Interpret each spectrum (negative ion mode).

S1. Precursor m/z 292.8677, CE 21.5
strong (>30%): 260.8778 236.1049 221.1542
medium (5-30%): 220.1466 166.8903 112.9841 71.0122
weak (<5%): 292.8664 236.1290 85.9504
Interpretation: Reads as inorganic or metal-containing ion. This scan alone may not settle the call. The spectrum may be mixed. Observed at 35.8 min.

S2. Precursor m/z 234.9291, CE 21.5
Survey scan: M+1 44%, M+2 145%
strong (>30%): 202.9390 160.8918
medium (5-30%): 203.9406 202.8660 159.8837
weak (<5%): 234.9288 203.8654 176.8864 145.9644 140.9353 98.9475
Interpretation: Reads as inorganic or metal-containing ion. Observed at 35.7 min.

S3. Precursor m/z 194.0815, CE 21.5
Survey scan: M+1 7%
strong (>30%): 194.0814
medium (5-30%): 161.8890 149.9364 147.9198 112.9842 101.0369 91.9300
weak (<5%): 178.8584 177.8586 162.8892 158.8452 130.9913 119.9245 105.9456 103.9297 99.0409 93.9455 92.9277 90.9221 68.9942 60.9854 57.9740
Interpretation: Reads as inorganic or metal-containing ion. This scan alone may not settle the call. Observed at 35.8 min.

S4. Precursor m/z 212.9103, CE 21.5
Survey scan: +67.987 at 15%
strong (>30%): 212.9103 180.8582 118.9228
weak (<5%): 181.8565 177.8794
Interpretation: Reads as inorganic or metal-containing ion. Observed at 35.7 min.

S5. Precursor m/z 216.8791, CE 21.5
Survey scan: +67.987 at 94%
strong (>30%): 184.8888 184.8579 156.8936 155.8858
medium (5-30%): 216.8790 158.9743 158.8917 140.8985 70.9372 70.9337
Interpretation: Reads as inorganic or metal-containing ion. Observed at 35.8 min.

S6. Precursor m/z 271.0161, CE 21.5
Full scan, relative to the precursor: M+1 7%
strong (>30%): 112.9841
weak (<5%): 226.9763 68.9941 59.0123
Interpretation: Reads as inorganic or metal-containing ion. This scan alone may not settle the call. Observed at 35.7 min.

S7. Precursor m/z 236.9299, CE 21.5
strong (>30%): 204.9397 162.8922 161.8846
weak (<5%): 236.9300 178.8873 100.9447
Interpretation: Reads as inorganic or metal-containing ion. Observed at 35.7 min.

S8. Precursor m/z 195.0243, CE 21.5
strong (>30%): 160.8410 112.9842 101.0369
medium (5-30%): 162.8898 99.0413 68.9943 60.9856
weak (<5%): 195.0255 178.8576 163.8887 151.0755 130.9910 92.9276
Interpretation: Reads as inorganic or metal-containing ion. Observed at 35.8 min.

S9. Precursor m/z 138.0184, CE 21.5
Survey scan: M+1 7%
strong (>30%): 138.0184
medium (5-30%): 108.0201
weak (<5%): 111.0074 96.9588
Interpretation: Reads as inorganic or metal-containing ion. This scan alone may not settle the call. Observed at 35.7 min.

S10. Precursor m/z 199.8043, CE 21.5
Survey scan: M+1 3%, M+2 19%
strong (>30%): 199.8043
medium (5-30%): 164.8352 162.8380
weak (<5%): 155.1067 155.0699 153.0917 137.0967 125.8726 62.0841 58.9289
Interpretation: Reads as inorganic or metal-containing ion. Observed at 35.8 min.

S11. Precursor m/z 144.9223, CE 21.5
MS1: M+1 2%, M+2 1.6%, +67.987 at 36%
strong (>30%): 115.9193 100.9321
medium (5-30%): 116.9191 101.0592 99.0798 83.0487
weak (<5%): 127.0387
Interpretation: Reads as inorganic or metal-containing ion. Observed at 35.8 min.

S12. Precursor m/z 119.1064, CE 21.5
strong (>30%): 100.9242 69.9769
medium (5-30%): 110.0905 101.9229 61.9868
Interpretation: Reads as inorganic or metal-containing ion. This scan alone may not settle the call. The spectrum may be mixed. Observed at 35.7 min.

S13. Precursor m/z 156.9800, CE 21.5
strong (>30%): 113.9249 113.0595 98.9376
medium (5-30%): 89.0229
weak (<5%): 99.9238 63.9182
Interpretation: Reads as inorganic or metal-containing ion. This scan alone may not settle the call. The spectrum may be mixed. Observed at 35.8 min.

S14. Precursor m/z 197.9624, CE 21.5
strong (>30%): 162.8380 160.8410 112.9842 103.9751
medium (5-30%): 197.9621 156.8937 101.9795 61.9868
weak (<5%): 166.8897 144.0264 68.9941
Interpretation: Reads as inorganic or metal-containing ion. The spectrum may be mixed. Observed at 35.8 min.

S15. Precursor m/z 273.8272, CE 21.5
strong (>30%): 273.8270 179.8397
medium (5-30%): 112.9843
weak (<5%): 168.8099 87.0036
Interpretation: Reads as inorganic or metal-containing ion. This scan alone may not settle the call. Observed at 35.8 min.

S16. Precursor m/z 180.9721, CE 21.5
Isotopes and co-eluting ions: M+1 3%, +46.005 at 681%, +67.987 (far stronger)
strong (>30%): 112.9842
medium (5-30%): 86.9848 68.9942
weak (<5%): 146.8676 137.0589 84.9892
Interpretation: Reads as inorganic or metal-containing ion. Observed at 35.7 min.

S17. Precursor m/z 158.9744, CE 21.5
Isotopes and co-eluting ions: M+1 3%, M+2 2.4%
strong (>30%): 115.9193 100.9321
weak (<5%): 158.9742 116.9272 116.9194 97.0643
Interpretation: Reads as inorganic or metal-containing ion. Observed at 35.7 min.

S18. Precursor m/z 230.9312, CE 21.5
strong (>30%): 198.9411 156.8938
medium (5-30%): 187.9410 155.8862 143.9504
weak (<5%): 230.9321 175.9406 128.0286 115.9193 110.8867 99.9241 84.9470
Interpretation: Reads as inorganic or metal-containing ion. Observed at 35.7 min.

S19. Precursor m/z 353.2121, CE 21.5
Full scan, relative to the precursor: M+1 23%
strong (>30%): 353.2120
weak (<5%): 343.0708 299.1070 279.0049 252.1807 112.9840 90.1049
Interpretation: Ion formula probably C23H29O3-. This scan alone may not settle the call. Observed at 35.8 min.

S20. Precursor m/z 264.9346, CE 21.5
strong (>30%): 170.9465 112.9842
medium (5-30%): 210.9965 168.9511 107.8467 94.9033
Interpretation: Reads as inorganic or metal-containing ion. Observed at 35.7 min.

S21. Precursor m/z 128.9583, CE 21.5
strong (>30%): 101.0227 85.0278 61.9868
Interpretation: Reads as inorganic or metal-containing ion. This scan alone may not settle the call. The spectrum may be mixed. Observed at 35.8 min.

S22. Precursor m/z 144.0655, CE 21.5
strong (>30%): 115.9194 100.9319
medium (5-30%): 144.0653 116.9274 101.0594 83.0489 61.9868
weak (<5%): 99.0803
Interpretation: Reads as inorganic or metal-containing ion. Observed at 35.7 min.

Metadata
Species: Solanum lycopersicum
Mass spectrometer: Thermo Q Exactive Plus Orbitrap
Study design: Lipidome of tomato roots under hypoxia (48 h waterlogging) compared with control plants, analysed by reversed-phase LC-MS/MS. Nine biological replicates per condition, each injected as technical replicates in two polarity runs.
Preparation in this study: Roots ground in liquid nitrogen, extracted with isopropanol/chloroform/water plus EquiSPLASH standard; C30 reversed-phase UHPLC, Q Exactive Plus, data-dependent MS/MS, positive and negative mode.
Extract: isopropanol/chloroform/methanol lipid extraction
Treatment: hypoxia (48 h waterlogging)
Method: C30 reversed phase, negative mode
Strain: Moneymaker
Material: roots
Dataset: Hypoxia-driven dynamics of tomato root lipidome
